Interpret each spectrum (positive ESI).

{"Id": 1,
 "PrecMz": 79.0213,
 "data": [[61.011, 195, "C2H5S+ (H2O lost)"], [62.019, 41], [62.990, 23, "CH3OS+ (CH4 lost)"], [63.998, 530], [79.021, 999, "precursor"]]}
Call: [M+H]+ of C2H6OS: Dimethyl sulfoxide, C[S+](C)[O-]. RT = 16.0 min.
Possible structures for C2H6OS [M+H]+ (probability): Dimethyl sulfoxide, C[S+](C)[O-] 90%; something else 10%

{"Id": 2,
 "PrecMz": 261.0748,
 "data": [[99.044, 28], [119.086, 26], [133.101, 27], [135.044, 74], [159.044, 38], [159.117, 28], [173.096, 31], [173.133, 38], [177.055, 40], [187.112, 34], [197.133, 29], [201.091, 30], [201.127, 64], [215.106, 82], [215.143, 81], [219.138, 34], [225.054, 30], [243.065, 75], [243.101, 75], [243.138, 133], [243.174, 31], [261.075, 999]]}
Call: Losses from the precursor: H2O to 243.065, 2 H2O to 225.054. By mass alone: 133.101 C10H13+, 119.086 C9H11+, 99.044 C5H7O2+. RT = 16.1 min

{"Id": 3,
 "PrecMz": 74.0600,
 "data": [[56.050, 408, "C3H6N+ (H2O lost)"], [57.034, 151, "C3H5O+ (NH3 lost)"], [57.070, 39], [74.060, 999, "precursor"]]}
Call: Likely formula C3H7NO ([M+H]+, ion C3H8NO+). RT = 16.0 min.
Possible structures for C3H7NO [M+H]+ (probability): Aminoacetone, CC(=O)CN 32%; something else 68%

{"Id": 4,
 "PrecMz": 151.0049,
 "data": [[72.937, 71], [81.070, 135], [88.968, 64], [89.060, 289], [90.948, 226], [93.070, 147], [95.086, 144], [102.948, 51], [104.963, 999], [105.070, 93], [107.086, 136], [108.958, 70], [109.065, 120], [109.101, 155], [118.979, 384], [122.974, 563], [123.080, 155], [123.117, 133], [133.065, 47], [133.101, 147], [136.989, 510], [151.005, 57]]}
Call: Reads as inorganic or metal-containing ion. RT = 16.1 min

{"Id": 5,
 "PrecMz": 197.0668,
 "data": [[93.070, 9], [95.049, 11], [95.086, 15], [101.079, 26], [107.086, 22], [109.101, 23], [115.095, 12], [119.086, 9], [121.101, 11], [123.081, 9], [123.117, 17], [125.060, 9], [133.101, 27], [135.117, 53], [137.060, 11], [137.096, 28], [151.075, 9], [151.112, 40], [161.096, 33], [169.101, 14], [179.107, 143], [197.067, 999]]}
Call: By mass alone: 125.060 C7H9O2+, 123.081 C8H11O+, 95.049 C6H7O+, 93.070 C7H9+. RT = 15.8 min

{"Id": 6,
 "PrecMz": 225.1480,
 "data": [[95.086, 62, "C7H11+"], [99.044, 268, "C5H7O2+"], [107.085, 121, "C8H11+"], [109.065, 82, "C7H9O+"], [109.101, 83, "C8H13+"], [121.101, 128, "C9H13+"], [123.080, 70, "C8H11O+"], [123.117, 82, "C9H15+"], [125.096, 68, "C8H13O+"], [147.117, 89, "C11H15+ (C2H6O3 lost)"], [149.096, 84, "C10H13O+ (C3H8O2 lost)"], [161.133, 76, "C12H17+ (CH2O2 + H2O lost)"], [165.091, 76, "C10H13O2+ (C3H8O lost)"], [165.128, 122, "C11H17O+ (C2H4O2 lost)"], [167.107, 154, "C10H15O2+ (C3H6O lost)"], [179.106, 82, "C11H15O2+ (C2H6O lost)"], [179.143, 74, "C12H19O+ (CH2O2 lost)"], [183.138, 155, "C11H19O2+ (C2H2O lost)"], [189.127, 67, "C13H17O+ (2 H2O lost)"], [207.055, 999], [207.138, 215, "C13H19O2+ (H2O lost)"], [225.148, 340, "precursor"]]}
Call: Likely formula C13H20O3 ([M+H]+, ion C13H21O3+). RT = 15.9 min

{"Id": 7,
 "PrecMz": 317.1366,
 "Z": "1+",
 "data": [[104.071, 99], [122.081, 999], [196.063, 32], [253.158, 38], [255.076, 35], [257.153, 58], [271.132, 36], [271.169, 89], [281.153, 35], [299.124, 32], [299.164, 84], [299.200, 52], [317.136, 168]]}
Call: Ion formula probably C16H22NaO5+. Another ion of the same compound would help confirm this. Some main peaks are unassigned, so the spectrum may be mixed. RT = 16.0 min

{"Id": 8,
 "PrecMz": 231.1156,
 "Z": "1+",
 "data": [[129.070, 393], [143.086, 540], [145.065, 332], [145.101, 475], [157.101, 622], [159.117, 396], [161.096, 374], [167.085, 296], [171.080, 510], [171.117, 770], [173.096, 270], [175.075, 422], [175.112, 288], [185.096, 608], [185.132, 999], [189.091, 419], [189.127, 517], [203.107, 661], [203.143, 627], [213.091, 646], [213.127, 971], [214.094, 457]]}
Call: By mass alone: 157.101 C12H13+, 143.086 C11H11+, 129.070 C10H9+. RT = 16.0 min

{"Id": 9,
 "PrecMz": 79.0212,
 "data": [[61.011, 204, "C2H5S+ (H2O lost)"], [62.019, 44], [62.990, 19], [63.998, 520], [79.021, 999, "precursor"]]}
Call: [M+H]+ of C2H6OS: Dimethyl sulfoxide, C[S+](C)[O-]. RT = 15.8 min.
Possible structures for C2H6OS [M+H]+ (probability): Dimethyl sulfoxide, C[S+](C)[O-] 90%; something else 10%

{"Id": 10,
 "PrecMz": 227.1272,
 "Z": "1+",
 "data": [[89.060, 324, "C4H9O2+"], [93.070, 261, "C7H9+"], [107.086, 199, "C8H11+"], [109.101, 105, "C8H13+"], [121.065, 999, "C8H9O+"], [121.101, 158, "C9H13+"], [157.101, 138], [163.148, 133], [165.091, 162, "C10H13O2+ (C2H6O2 lost)"], [167.107, 119, "C10H15O2+ (C2H4O2 lost)"], [171.081, 120], [171.117, 189], [181.122, 254, "C11H17O2+ (CH2O2 lost)"], [185.096, 147], [185.133, 132], [199.112, 207], [209.060, 290], [209.096, 131], [209.117, 205, "C12H17O3+ (H2O lost)"], [209.132, 179], [209.154, 136], [227.128, 223, "precursor"]]}
Call: [M+H]+ of C12H18O4; best candidate, uncertain: 2-[2-(2-phenoxyethoxy)ethoxy]ethanol, OCCOCCOCCOc1ccccc1. RT = 15.8 min.
Possible structures for C12H18O4 [M+H]+ (probability): 2-[2-(2-phenoxyethoxy)ethoxy]ethanol, OCCOCCOCCOc1ccccc1 55%; 2-[1-(2-phenoxyethoxy)ethoxy]ethanol, CC(OCCO)OCCOc1ccccc1 5%; something else 40%

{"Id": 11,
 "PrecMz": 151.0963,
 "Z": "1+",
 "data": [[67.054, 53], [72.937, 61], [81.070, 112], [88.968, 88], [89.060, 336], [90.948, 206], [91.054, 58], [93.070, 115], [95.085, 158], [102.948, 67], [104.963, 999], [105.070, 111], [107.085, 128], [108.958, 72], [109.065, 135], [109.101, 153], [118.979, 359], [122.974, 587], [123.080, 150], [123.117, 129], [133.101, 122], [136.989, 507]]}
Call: Likely formula C6H14O4 ([M+H]+, ion C6H15O4+). Some main peaks are unassigned, so the spectrum may be mixed. RT = 16.0 min

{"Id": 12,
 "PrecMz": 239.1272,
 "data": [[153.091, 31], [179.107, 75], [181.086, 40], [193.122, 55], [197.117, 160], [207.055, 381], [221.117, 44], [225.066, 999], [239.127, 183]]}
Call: Ion formula C13H19O4+; adduct and structure open. A better scan would help confirm this. Some main peaks are unassigned, so the spectrum may be mixed. RT = 15.9 min

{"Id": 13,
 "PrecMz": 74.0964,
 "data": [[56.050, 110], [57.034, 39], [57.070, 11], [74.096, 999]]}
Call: Ion formula probably C4H12N+. May be an in-source fragment. RT = 16.0 min

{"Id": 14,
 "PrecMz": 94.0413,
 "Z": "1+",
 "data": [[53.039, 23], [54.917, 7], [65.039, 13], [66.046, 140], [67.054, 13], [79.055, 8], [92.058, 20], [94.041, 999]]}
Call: Losses from the precursor: CO to 66.046. By mass alone: 65.039 C5H5+, 53.039 C4H5+. RT = 15.8 min

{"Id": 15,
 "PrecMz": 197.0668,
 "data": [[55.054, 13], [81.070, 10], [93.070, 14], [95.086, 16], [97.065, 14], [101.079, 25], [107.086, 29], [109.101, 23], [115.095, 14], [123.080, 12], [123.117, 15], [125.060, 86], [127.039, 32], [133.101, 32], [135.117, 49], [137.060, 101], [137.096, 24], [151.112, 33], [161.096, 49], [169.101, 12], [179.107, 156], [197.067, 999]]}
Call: By mass alone: 127.039 C6H7O3+, 125.060 C7H9O2+, 123.080 C8H11O+, 93.070 C7H9+, 81.070 C6H9+, 55.054 C4H7+. RT = 16.1 min

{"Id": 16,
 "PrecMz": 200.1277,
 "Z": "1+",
 "data": [[55.018, 77, "C3H3O+"], [55.054, 241, "C4H7+"], [56.026, 67], [57.034, 153, "C3H5O+"], [67.054, 92, "C5H7+"], [72.044, 314, "C3H6NO+"], [73.052, 559], [79.054, 100, "C6H7+"], [81.070, 999, "C6H9+"], [82.078, 127], [84.044, 304, "C4H6NO+"], [85.028, 528, "C4H5O2+"], [100.039, 653, "C4H6NO2+"], [101.047, 409], [102.055, 94, "C4H8NO2+ (C6H10O lost)"], [121.065, 77, "C8H9O+ (C2H9NO2 lost)"], [158.154, 78], [172.090, 238], [172.097, 68, "C8H14NO3+ (C2H4 lost)"], [182.126, 76], [186.120, 110], [200.128, 690, "precursor"]]}
Call: Ion formula probably C10H18NO3+. RT = 15.8 min

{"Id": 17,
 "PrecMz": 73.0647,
 "data": [[55.054, 999, "C4H7+ (H2O lost)"], [58.041, 30], [73.065, 619, "precursor"]]}
Call: Likely formula C4H8O ([M+H]+, ion C4H9O+). Likely class: Organooxygen compounds. RT = 15.9 min.
Possible structures for C4H8O [M+H]+ (probability): Butanone, CCC(C)=O 47%; 2-methylpropanal, CC(C)C=O 11%; something else 42%

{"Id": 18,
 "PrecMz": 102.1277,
 "data": [[56.050, 21], [57.034, 6], [57.070, 11, "C4H9+ (C2H7N lost)"], [58.065, 82, "C3H8N+ (C3H8 lost)"], [60.045, 13], [60.081, 7, "C3H10N+ (C3H6 lost)"], [72.081, 20, "C4H10N+ (C2H6 lost)"], [74.060, 70], [74.096, 129, "C4H12N+ (C2H4 lost)"], [84.044, 9], [84.081, 7], [85.028, 54], [102.128, 999, "precursor"]]}
Call: [M+H]+ of C6H15N; best candidate, uncertain: Triethylamine, CCN(CC)CC. RT = 15.9 min.
Possible structures for C6H15N [M+H]+ (probability): Triethylamine, CCN(CC)CC 56%; something else 44%

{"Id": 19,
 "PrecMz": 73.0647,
 "data": [[53.039, 39], [55.054, 999, "C4H7+ (H2O lost)"], [73.065, 569, "precursor"]]}
Call: Likely formula C4H8O ([M+H]+, ion C4H9O+). Likely class: Organooxygen compounds. RT = 16.1 min.
Possible structures for C4H8O [M+H]+ (probability): Butanone, CCC(C)=O 47%; 2-methylpropanal, CC(C)C=O 11%; something else 42%

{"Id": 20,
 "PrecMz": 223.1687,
 "data": [[81.070, 103, "C6H9+"], [83.085, 107, "C6H11+"], [93.070, 106, "C7H9+"], [95.086, 181, "C7H11+"], [97.028, 145, "C5H5O2+"], [107.085, 255, "C8H11+"], [109.101, 131, "C8H13+"], [121.101, 231, "C9H13+"], [125.096, 111, "C8H13O+ (C6H10O lost)"], [135.117, 170, "C10H15+ (C4H8O2 lost)"], [137.096, 118, "C9H13O+ (C5H10O lost)"], [139.112, 152, "C9H15O+ (C5H8O lost)"], [145.101, 115, "C11H13+ (C3H10O2 lost)"], [149.096, 109, "C10H13O+ (C4H10O lost)"], [159.117, 162, "C12H15+ (C2H8O2 lost)"], [163.112, 394, "C11H15O+ (C3H8O lost)"], [165.091, 154, "C10H13O2+ (C4H10 lost)"], [177.127, 343, "C12H17O+ (C2H6O lost)"], [181.122, 329, "C11H17O2+ (C3H6 lost)"], [205.122, 387], [205.159, 999, "C14H21O+ (H2O lost)"], [223.169, 226, "precursor"]]}
Call: Likely formula C14H22O2 ([M+H]+, ion C14H23O2+). RT = 15.8 min

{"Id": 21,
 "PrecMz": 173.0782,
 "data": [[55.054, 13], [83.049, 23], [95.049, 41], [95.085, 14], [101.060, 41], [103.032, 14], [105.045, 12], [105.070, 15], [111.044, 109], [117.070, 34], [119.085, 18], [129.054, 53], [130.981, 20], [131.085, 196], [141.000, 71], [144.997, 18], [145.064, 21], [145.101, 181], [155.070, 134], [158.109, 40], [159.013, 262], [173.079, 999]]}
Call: Ion formula probably C6H14NaO4+. Another ion of the same compound would help confirm this. RT = 16.0 min

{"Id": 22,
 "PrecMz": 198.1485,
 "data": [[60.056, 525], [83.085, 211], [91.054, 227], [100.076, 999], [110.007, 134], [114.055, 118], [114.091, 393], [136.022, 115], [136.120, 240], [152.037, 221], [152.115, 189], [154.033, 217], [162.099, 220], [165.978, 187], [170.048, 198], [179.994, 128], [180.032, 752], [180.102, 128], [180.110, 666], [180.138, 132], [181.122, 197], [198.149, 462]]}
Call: Likely formula C11H19NO2 ([M+H]+, ion C11H20NO2+). RT = 15.8 min

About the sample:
MS platform: Q Exactive HF
Run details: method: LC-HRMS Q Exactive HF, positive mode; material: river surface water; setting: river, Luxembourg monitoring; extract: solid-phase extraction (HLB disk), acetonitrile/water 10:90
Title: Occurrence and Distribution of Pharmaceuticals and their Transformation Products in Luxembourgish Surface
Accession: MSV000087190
